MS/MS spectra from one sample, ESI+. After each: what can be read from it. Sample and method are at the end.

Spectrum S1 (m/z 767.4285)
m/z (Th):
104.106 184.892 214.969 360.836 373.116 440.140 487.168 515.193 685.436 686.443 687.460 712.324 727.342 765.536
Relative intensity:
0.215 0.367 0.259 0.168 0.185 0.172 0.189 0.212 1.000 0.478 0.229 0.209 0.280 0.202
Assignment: Losses from the precursor: HPO3 to 687.460. By mass alone: 104.106 C5H14NO+. Often a marker: 104.106 (choline); isomers are possible. Elutes at 526 s.

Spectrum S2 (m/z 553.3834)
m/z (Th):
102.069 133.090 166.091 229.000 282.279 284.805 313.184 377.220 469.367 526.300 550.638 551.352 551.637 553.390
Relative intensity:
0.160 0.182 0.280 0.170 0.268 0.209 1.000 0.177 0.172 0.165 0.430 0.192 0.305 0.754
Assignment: Ion formula probably C30H58NaO5S+. This scan alone may not settle the call. Elutes at 596 s.

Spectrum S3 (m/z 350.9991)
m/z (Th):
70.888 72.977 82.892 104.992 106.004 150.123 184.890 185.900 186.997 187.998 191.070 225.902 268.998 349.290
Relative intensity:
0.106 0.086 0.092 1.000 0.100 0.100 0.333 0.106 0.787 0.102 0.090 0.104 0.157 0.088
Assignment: Likely salt cluster ion: C8H12O8Na5+. This scan alone may not settle the call. Elutes at 566 s.

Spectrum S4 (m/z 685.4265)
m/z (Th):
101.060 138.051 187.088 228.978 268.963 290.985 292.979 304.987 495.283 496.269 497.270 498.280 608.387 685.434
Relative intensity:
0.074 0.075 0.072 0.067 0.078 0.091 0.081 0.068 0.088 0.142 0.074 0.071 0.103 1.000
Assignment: Ion formula probably C42H63NaO4P+. Another ion of the same compound would help confirm this. Elutes at 489 s.

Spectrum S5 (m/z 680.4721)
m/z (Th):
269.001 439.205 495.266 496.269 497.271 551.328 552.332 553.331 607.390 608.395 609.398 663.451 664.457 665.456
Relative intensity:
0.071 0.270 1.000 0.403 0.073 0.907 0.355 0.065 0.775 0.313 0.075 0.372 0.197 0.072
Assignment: Likely Tris(2,4-di-tert-butylphenyl)phosphate, CC(C)(C)c1ccc(OP(=O)(Oc2ccc(C(C)(C)C)cc2C(C)(C)C)Oc2ccc(C(C)(C)C)cc2C(C)(C)C)c(C(C)(C)C)c1 (C42H63O4P, [M+NH4]+). Elutes at 538 s.
Fragment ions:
- 439.205 C26H32O4P+
- 495.266 C30H40O4P+ loss of C12H27N
- 551.328 C34H48O4P+ loss of C8H19N
- 607.390 C38H56O4P+ loss of C4H11N
- 663.451 C42H64O4P+ loss of NH3
Ranked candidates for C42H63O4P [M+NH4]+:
- Tris(2,4-di-tert-butylphenyl)phosphate, CC(C)(C)c1ccc(OP(=O)(Oc2ccc(C(C)(C)C)cc2C(C)(C)C)Oc2ccc(C(C)(C)C)cc2C(C)(C)C)c(C(C)(C)C)c1 (80%)
- none of these (20%)

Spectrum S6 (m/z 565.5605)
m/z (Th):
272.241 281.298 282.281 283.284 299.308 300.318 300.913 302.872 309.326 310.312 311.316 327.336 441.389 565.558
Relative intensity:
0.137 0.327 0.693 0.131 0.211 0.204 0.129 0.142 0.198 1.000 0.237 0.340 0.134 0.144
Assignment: Candidate ion formulas, none certain: C36H73N2O2+ (56% of fragment height). Elutes at 563 s.

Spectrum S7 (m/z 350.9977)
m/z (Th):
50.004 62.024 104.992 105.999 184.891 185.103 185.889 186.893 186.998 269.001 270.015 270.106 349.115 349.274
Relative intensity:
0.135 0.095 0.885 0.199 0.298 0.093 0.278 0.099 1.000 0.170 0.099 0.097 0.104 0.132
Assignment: Likely salt cluster ion: C8H12O8Na5+. This scan alone may not settle the call. Elutes at 569 s.

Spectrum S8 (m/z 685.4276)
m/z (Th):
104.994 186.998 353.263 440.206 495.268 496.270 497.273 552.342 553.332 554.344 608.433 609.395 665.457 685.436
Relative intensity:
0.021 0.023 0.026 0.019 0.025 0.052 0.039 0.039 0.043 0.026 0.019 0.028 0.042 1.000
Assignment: The ion is C42H63NaO4P+. Another ion of the same compound would help confirm this. Elutes at 531 s.

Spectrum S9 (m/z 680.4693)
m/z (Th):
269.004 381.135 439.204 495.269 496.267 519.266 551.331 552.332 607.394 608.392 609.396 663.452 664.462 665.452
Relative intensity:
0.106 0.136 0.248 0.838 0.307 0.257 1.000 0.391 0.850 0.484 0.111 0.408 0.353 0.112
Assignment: Ion formula probably C42H67NO4P+. Elutes at 604 s.
Fragment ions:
- 439.204 C26H32O4P+
- 495.269 C30H40O4P+ loss of C12H27N
- 496.267 C29H39NO4P+ loss of C13H28
- 551.331 C34H48O4P+ loss of C8H19N
- 607.394 C38H56O4P+ loss of C4H11N
- 608.392 C37H55NO4P+ loss of C5H12
- 663.452 C42H64O4P+ loss of NH3

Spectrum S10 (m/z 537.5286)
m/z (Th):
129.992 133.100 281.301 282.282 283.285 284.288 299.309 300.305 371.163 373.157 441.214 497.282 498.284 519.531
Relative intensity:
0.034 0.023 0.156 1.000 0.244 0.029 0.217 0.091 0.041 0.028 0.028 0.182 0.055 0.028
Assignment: [M+H]+ of C34H68N2O2; a weak lead is N-[2-(hexadecanoylamino)ethyl]hexadecanamide, CCCCCCCCCCCCCCCC(=O)NCCNC(=O)CCCCCCCCCCCCCCC or something close to it. Elutes at 599 s.
Fragment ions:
- 282.282 C18H36NO+
- 299.309 C18H39N2O+
Ranked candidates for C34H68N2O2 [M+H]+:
- N-[2-(hexadecanoylamino)ethyl]hexadecanamide, CCCCCCCCCCCCCCCC(=O)NCCNC(=O)CCCCCCCCCCCCCCC (64%)
- none of these (36%)

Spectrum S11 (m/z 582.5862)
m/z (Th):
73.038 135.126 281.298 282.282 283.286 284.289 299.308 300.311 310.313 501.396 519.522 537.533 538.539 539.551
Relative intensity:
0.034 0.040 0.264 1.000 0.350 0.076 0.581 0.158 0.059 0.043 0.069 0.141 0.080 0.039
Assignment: [M+NH4]+ of C36H72N2O2; a weak lead is N-[2-(hexadecanoylamino)ethyl]octadecanamide, CCCCCCCCCCCCCCCCCC(=O)NCCNC(=O)CCCCCCCCCCCCCCC or something close to it. Elutes at 603 s.
Fragment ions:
- 281.298 C18H37N2+
- 282.282 C18H36NO+
- 299.308 C18H39N2O+
- 310.313 C20H40NO+
- 519.522 C34H67N2O+ loss of C2H9NO
- 537.533 C34H69N2O2+ loss of C2H7N
Ranked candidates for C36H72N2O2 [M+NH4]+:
- N-[2-(hexadecanoylamino)ethyl]octadecanamide, CCCCCCCCCCCCCCCCCC(=O)NCCNC(=O)CCCCCCCCCCCCCCC (68%)
- none of these (32%)

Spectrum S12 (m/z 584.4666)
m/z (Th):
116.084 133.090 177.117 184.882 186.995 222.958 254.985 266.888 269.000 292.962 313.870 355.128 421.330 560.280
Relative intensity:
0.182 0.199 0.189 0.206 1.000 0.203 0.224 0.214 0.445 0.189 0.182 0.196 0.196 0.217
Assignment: Ion formula probably C30H66NO9+. This scan alone may not settle the call. Much of the strong signal is not assigned to this ion. Elutes at 534 s.

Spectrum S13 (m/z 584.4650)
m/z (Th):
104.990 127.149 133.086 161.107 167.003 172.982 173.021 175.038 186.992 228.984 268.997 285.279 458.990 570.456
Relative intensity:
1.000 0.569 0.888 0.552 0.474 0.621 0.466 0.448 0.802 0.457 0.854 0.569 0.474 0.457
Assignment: Ion formula probably C30H66NO9+. This scan alone may not settle the call. Much of the strong signal is not assigned to this ion. Elutes at 532 s.

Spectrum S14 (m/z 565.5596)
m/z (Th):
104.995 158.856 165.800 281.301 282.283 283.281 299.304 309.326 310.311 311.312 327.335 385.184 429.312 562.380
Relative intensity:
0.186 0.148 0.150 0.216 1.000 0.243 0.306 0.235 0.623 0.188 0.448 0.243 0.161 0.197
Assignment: Ion formula probably C36H73N2O2+. Another ion of the same compound would help confirm this. Much of the strong signal is not assigned to this ion. Elutes at 589 s.

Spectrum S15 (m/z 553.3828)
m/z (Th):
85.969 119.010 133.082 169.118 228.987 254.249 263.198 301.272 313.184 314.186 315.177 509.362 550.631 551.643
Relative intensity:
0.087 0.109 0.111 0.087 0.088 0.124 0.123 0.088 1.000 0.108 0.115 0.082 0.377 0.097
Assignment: Ion formula probably C30H58NaO5S+. This scan alone may not settle the call. Elutes at 595 s.
Fragment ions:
- 301.272 C18H37O3+
Ranked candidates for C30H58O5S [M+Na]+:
- Didodecyl 3,3'-sulphinylbispropionate, CCCCCCCCCCCCOC(=O)CC[S+]([O-])CCC(=O)OCCCCCCCCCCCC (24%)
- none of these (76%)

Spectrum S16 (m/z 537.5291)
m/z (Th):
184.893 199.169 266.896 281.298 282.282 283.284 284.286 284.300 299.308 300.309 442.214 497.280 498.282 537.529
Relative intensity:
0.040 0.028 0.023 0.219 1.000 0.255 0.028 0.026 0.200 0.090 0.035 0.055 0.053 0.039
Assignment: [M+H]+ of C34H68N2O2; a weak lead is N-[2-(hexadecanoylamino)ethyl]hexadecanamide, CCCCCCCCCCCCCCCC(=O)NCCNC(=O)CCCCCCCCCCCCCCC or something close to it. Elutes at 602 s.
Fragment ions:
- 281.298 C18H37N2+
- 282.282 C18H36NO+
- 299.308 C18H39N2O+
- 537.529 precursor
Ranked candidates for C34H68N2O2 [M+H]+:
- N-[2-(hexadecanoylamino)ethyl]hexadecanamide, CCCCCCCCCCCCCCCC(=O)NCCNC(=O)CCCCCCCCCCCCCCC (65%)
- none of these (35%)

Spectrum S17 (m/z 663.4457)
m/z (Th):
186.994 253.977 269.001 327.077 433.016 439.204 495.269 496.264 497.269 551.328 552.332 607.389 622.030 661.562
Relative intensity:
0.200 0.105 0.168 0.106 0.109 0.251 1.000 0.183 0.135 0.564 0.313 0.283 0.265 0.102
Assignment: Ion formula probably C42H64O4P+. Elutes at 518 s.
Fragment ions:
- 439.204 C26H32O4P+
- 495.269 C30H40O4P+ loss of C12H24
- 551.328 C34H48O4P+ loss of C8H16
- 607.389 C38H56O4P+ loss of C4H8
Ranked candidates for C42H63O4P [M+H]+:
- Tris(2,4-di-tert-butylphenyl)phosphate, CC(C)(C)c1ccc(OP(=O)(Oc2ccc(C(C)(C)C)cc2C(C)(C)C)Oc2ccc(C(C)(C)C)cc2C(C)(C)C)c(C(C)(C)C)c1 (34%)
- tris(2,6-ditert-butylphenyl) phosphate, CC(C)(C)c1cccc(C(C)(C)C)c1OP(=O)(Oc1c(C(C)(C)C)cccc1C(C)(C)C)Oc1c(C(C)(C)C)cccc1C(C)(C)C (4%)
- none of these (62%)

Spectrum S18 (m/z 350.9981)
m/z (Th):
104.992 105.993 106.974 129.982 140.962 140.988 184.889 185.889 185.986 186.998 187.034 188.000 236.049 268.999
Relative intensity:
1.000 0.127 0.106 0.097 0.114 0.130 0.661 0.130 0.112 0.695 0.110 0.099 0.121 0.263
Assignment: Likely salt cluster ion: C8H12O8Na5+. This scan alone may not settle the call. Elutes at 575 s.

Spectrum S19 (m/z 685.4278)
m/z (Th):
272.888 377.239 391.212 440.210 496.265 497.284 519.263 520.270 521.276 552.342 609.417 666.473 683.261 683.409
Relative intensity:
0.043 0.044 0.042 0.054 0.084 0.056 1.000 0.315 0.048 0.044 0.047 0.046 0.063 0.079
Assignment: Ion formula probably C42H63NaO4P+. Another ion of the same compound would help confirm this. Elutes at 600 s.

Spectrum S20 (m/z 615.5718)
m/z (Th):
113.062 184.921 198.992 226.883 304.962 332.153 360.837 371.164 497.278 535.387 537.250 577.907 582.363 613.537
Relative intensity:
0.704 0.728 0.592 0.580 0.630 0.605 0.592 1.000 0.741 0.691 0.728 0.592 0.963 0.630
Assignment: Ion formula probably C38H76N2NaO2+. Another ion of the same compound would help confirm this. Elutes at 605 s.

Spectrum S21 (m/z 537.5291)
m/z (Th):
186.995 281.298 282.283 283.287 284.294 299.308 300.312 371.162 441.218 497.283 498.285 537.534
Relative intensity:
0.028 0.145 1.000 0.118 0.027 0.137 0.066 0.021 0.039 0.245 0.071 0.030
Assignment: Ion formula probably C34H69N2O2+. This scan alone may not settle the call. Much of the strong signal is not assigned to this ion. Elutes at 600 s.

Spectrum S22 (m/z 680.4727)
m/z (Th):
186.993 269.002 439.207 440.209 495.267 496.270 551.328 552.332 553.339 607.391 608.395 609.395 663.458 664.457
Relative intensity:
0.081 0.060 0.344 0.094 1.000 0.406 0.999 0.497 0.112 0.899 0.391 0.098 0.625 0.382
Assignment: Ion formula probably C42H67NO4P+. Elutes at 540 s.
Fragment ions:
- 439.207 C26H32O4P+
- 495.267 C30H40O4P+ loss of C12H27N
- 551.328 C34H48O4P+ loss of C8H19N
- 553.339 C34H50O4P+ loss of C8H17N
- 607.391 C38H56O4P+ loss of C4H11N
- 663.458 C42H64O4P+ loss of NH3
- 664.457 C41H63NO4P+ loss of CH4

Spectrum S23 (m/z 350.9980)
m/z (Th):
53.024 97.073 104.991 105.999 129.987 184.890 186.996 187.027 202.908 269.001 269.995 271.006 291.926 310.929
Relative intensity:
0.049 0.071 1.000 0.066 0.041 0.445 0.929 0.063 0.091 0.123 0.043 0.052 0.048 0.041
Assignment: Likely salt cluster ion: C8H12O8Na5+. This scan alone may not settle the call. Elutes at 567 s.

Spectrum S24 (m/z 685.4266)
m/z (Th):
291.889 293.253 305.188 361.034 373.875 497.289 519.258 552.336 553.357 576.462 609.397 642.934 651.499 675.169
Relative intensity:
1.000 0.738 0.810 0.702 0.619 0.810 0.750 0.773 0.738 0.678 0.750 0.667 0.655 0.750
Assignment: Ion formula probably C42H63NaO4P+. Another ion of the same compound would help confirm this. Elutes at 595 s.

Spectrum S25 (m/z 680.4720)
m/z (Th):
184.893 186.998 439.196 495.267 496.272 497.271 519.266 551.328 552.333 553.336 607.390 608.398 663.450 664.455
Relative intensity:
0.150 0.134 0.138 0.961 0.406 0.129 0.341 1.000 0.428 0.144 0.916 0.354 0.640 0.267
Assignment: Ion formula probably C42H67NO4P+. Elutes at 605 s.
Fragment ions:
- 495.267 C30H40O4P+ loss of C12H27N
- 551.328 C34H48O4P+ loss of C8H19N
- 607.390 C38H56O4P+ loss of C4H11N
- 663.450 C42H64O4P+ loss of NH3

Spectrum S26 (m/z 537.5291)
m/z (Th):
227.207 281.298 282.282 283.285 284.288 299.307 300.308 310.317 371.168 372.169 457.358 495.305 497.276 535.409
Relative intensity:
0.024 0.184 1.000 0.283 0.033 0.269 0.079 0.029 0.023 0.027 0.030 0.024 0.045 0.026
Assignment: [M+H]+ of C34H68N2O2; a weak lead is N-[2-(hexadecanoylamino)ethyl]hexadecanamide, CCCCCCCCCCCCCCCC(=O)NCCNC(=O)CCCCCCCCCCCCCCC or something close to it. Class: Fatty Acyls. Elutes at 603 s.
Fragment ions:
- 281.298 C18H37N2+
- 282.282 C18H36NO+
- 299.307 C18H39N2O+
Ranked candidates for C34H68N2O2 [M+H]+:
- N-[2-(hexadecanoylamino)ethyl]hexadecanamide, CCCCCCCCCCCCCCCC(=O)NCCNC(=O)CCCCCCCCCCCCCCC (65%)
- none of these (35%)

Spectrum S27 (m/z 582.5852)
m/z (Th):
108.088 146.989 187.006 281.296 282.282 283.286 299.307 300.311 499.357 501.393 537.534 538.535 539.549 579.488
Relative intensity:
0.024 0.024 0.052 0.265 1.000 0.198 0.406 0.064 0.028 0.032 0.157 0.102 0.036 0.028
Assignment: [M+NH4]+ of C36H72N2O2; a weak lead is N-[2-(hexadecanoylamino)ethyl]octadecanamide, CCCCCCCCCCCCCCCCCC(=O)NCCNC(=O)CCCCCCCCCCCCCCC or something close to it. Elutes at 602 s.
Fragment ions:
- 281.296 C18H37N2+
- 282.282 C18H36NO+
- 299.307 C18H39N2O+
- 537.534 C34H69N2O2+ loss of C2H7N
- 538.535 C33H68N3O2+ loss of C3H8
Ranked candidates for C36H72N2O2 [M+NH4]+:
- N-[2-(hexadecanoylamino)ethyl]octadecanamide, CCCCCCCCCCCCCCCCCC(=O)NCCNC(=O)CCCCCCCCCCCCCCC (69%)
- none of these (31%)

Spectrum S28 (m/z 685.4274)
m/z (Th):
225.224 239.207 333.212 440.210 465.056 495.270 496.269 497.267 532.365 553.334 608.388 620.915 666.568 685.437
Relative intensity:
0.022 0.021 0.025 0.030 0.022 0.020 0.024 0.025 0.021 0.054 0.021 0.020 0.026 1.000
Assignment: Ion formula probably C42H63NaO4P+. Another ion of the same compound would help confirm this. Elutes at 593 s.

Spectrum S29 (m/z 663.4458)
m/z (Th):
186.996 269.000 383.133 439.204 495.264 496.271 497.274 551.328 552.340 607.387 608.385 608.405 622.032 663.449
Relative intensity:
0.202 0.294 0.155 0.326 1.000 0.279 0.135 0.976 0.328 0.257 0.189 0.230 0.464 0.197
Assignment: C42H64O4P+; most likely C42H63O4P as [M+H]+. No structure assigned. Elutes at 517 s.
Fragment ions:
- 439.204 C26H32O4P+
- 495.264 C30H40O4P+ loss of C12H24
- 551.328 C34H48O4P+ loss of C8H16
- 607.387 C38H56O4P+ loss of C4H8
- 663.449 precursor
Ranked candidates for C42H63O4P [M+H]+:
- Tris(2,4-di-tert-butylphenyl)phosphate, CC(C)(C)c1ccc(OP(=O)(Oc2ccc(C(C)(C)C)cc2C(C)(C)C)Oc2ccc(C(C)(C)C)cc2C(C)(C)C)c(C(C)(C)C)c1 (31%)
- tris(2,6-ditert-butylphenyl) phosphate, CC(C)(C)c1cccc(C(C)(C)C)c1OP(=O)(Oc1c(C(C)(C)C)cccc1C(C)(C)C)Oc1c(C(C)(C)C)cccc1C(C)(C)C (4%)
- none of these (65%)

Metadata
Mass spectrometer: impact
Preparation in this study: Sea surface water extracted on C18 or carbon solid phase; aerosol collected as sea spray; injections of 5-20 uL; reversed-phase LC on Bruker maXis Impact QTOF.
Material: sea surface water
Method: injection 20 uL
Extract: carbon solid-phase filter
Study: CAICE CARB C18 Aerosol Headspace Samples Maxis Impact LCMS Runs
Tags: CAICE
